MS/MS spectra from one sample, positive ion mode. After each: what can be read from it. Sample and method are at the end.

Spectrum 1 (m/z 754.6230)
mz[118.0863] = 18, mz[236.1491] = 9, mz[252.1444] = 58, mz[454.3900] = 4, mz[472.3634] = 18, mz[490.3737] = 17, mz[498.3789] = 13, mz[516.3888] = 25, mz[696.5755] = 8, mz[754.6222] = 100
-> Tentative formulas, best first: C44H84NO8+, score 0.28. Fragments with one fitting formula: 118.0863 C5H12NO2+. Elutes at 13.7 min.

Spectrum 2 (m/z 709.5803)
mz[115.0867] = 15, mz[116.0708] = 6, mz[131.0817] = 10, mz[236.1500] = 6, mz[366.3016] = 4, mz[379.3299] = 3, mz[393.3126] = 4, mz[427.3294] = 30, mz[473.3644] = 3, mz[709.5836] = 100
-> Fragments with one fitting formula: 131.0817 C5H11N2O2+, 116.0708 C5H10NO2+, 115.0867 C5H11N2O+. Elutes at 13.7 min.

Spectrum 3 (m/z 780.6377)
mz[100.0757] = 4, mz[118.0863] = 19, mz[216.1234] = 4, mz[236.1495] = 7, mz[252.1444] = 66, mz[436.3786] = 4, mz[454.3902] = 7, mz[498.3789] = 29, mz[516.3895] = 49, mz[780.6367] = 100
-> Tentative composition C46H86NO8+. Confidence 0.62. Elutes at 13.7 min.
Assigned peaks: 100.0757 C5H10NO+ | 118.0863 C5H12NO2+ | 216.1234 C10H18NO4+ | 236.1495 C10H22NO5+ | 252.1444 C10H22NO6+ | 436.3786 C27H50NO3+ | 454.3902 C27H52NO4+ | 498.3789 C28H52NO6+ | 516.3895 C28H54NO7+ | 780.6367 C46H86NO8+ (precursor)

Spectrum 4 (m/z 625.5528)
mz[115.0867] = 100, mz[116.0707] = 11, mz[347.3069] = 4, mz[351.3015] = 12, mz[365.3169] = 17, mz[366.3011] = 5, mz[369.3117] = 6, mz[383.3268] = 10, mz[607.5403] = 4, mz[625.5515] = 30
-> C37H73N2O5+; most likely C37H72N2O5 as [M+H]+. No structure assigned. Class: Carboxylic acids and derivatives. Confidence 0.99. Elutes at 13.7 min.
Candidates for C37H72N2O5 [M+H]+, with the chance of each: Ornithine-containing lipid, CC(C)CCCCCCCCCCCC(=O)OC(CCCCCCCCCCCC(C)C)CC(=O)NC(CCCN)C(=O)O, p=0.14 | CCCCCCCCCCCCCCCC(=O)OC(CCCCCCCC)CCCCCCC(=O)NC(CCCN)C(=O)O, p=0.04 | not listed, p=0.82
Assigned peaks: 115.0867 C5H11N2O+ | 116.0707 C5H10NO2+ | 351.3015 C21H39N2O2+ | 365.3169 C22H41N2O2+ | 366.3011 C22H40NO3+ | 369.3117 C21H41N2O3+ | 383.3268 C22H43N2O3+ | 625.5515 C37H73N2O5+ (precursor)

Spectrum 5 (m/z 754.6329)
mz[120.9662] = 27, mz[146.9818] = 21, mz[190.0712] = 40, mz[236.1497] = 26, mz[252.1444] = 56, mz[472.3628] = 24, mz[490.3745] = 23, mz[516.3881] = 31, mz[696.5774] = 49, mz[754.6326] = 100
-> Unknown. Elutes at 13.7 min.

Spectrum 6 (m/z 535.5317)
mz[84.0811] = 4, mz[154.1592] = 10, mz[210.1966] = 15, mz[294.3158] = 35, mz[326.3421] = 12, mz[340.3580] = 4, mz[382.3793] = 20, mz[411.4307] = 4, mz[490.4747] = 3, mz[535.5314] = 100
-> Tentative formulas, best first: C33H67N4O+, score 0.19. Fragments with one fitting formula: 154.1592 C10H20N+, 84.0811 C5H10N+. Elutes at 13.7 min.

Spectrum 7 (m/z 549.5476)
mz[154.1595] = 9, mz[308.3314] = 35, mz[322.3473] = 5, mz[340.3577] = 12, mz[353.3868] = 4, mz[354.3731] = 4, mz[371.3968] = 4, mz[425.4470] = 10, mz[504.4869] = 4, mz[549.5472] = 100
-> Tentative formulas, best first: C34H69N4O+, score 0.09. Fragments with one fitting formula: 154.1595 C10H20N+. Elutes at 13.7 min.

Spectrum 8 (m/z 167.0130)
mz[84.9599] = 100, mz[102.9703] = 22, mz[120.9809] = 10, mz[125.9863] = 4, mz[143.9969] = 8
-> Likely inorganic or metal-containing ion. Confidence 0.80. Elutes at 14.2 min.

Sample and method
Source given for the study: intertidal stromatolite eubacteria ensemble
Mass spectrometer: Q Exactive
Preparation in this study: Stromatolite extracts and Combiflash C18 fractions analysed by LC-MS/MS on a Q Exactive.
Flag: 10
Material: stromatolite
Setting: intertidal pool
Title: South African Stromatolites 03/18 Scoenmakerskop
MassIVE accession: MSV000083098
